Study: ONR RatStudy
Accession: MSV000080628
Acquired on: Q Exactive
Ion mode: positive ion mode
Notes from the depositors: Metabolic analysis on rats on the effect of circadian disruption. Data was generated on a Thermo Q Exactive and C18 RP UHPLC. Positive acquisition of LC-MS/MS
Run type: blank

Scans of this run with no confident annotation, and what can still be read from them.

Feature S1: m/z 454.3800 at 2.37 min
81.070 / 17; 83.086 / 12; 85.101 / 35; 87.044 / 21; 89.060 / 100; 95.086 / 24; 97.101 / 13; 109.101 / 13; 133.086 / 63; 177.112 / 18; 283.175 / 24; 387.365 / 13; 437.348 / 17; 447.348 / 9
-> No confident match or formula.

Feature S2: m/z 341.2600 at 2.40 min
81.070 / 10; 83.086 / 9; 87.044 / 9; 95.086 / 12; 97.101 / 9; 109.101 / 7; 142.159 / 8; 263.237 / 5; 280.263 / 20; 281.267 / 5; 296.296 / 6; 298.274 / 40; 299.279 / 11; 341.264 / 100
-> Unassigned.

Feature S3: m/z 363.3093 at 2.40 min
81.070 / 9 = C6H9+; 85.101 / 13 = C6H13+; 87.044 / 18 = C4H7O2+; 89.060 / 100; 95.086 / 11 = C7H11+; 103.039 / 23 = C4H7O3+; 107.070 / 18 = C4H11O3+; 119.070 / 11 = C5H11O3+; 133.086 / 31; 147.065 / 12 = C6H11O4+; 149.023 / 44; 151.097 / 25 = C6H15O4+; 165.076 / 15 = C6H13O5+; 195.123 / 23 = C8H19O5+
-> C20H43O5+; most likely C20H42O5 as [M+H]+. No structure assigned. Class: Organooxygen compounds.
Chance of each structure for C20H42O5 [M+H]+: 3,6,9,12-Tetraoxatetracosan-1-ol, CCCCCCCCCCCCOCCOCCOCCOCCO, p=0.21 | 2-[2-[2-[2-(2-methylundecoxy)ethoxy]ethoxy]ethoxy]ethanol, CCCCCCCCCC(C)COCCOCCOCCOCCO, p=0.04 | 2-[2-[2-[2-(4-ethyldecoxy)ethoxy]ethoxy]ethoxy]ethanol, CCCCCCC(CC)CCCOCCOCCOCCOCCO, p=0.03 | none of these, p=0.72

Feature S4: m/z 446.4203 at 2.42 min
85.101 / 3 = C6H13+; 87.044 / 3 = C4H7O2+; 88.076 / 11 = C4H10NO+; 89.060 / 12; 95.086 / 4 = C7H11+; 102.092 / 7 = C5H12NO+; 133.086 / 7; 149.024 / 3; 296.332 / 4 = C20H42N+; 340.358 / 64 = C22H46NO+; 341.361 / 18; 428.410 / 6 = C26H54NO3+ loss of H2O; 446.421 / 100 = C26H56NO4+ (precursor)
-> C26H56NO4+; most likely C26H55NO4 as [M+H]+. No structure assigned.
Chance of each structure for C26H55NO4 [M+H]+: CCCCCCCCCCCCCCCCCCN(CCO)CCOCCOCCO (in silico), p=0.16 | none of these, p=0.84

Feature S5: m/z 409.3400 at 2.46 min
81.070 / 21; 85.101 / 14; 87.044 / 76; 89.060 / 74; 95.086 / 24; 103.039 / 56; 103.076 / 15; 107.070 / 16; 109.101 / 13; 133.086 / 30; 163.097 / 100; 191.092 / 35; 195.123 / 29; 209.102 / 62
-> Not annotated.

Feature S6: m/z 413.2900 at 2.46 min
81.070 / 7 = C6H9+; 83.086 / 5 = C6H11+; 87.044 / 7 = C4H7O2+; 89.060 / 5; 91.054 / 10 = C7H7+; 95.086 / 8 = C7H11+; 101.060 / 6 = C5H9O2+; 109.101 / 4 = C8H13+; 111.044 / 5 = C6H7O2+; 121.966 / 5; 155.143 / 5 = C10H19O+; 185.154 / 7 = C11H21O2+; 231.084 / 7; 413.287 / 100 = C23H41O6+ (precursor)
-> Tentative composition C23H41O6+.

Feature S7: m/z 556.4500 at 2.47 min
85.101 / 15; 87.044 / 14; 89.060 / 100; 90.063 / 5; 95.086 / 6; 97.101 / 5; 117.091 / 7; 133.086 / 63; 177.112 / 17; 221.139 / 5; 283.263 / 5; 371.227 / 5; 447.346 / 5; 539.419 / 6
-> Not annotated.

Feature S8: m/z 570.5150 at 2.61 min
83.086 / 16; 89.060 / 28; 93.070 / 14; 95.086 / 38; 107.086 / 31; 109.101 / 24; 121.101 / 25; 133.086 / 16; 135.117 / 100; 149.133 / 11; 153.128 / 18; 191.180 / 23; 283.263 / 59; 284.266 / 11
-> Unassigned.
